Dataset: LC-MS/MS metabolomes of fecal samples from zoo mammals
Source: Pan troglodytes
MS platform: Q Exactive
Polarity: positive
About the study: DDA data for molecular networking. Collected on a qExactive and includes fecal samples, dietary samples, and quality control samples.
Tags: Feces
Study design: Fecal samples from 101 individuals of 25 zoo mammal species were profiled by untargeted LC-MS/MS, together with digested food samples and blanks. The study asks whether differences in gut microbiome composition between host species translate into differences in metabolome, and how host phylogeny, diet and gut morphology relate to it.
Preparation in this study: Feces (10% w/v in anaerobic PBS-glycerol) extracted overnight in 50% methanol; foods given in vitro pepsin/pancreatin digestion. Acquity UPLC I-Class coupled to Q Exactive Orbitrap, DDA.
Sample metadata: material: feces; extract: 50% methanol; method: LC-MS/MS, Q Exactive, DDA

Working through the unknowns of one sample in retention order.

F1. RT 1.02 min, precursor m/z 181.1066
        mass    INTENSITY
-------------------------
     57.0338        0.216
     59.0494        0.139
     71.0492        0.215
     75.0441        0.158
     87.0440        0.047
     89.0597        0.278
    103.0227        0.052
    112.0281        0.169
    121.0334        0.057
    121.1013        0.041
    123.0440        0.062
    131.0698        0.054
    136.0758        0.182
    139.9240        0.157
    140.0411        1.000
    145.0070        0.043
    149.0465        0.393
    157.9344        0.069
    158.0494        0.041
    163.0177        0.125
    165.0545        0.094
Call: C7H17O5+; most likely C7H16O5 as [M+H]+. No structure assigned. Some main peaks are unassigned, so the spectrum may be mixed.

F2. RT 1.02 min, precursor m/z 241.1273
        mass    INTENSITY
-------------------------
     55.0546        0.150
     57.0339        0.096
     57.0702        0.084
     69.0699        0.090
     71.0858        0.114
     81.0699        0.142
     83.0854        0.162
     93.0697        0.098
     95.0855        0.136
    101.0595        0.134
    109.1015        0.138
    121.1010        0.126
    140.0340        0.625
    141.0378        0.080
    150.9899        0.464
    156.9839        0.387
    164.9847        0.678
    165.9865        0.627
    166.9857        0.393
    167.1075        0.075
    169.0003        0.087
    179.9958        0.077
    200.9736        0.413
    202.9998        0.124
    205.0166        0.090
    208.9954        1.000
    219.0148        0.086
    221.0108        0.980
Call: Best ion formula, uncertain: C9H21O7+. This scan alone may not settle the call. Some main peaks are unassigned, so the spectrum may be mixed.

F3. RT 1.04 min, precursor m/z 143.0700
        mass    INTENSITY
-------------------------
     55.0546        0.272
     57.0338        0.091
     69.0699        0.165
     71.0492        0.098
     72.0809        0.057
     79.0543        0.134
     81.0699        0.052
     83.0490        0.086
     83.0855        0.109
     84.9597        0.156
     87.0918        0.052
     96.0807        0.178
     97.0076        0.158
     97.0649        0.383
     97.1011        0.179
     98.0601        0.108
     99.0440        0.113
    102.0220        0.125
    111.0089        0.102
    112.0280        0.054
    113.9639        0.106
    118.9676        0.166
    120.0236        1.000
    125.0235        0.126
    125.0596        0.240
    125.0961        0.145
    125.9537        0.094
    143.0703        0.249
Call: Ion formula C7H11O3+; adduct and structure open.
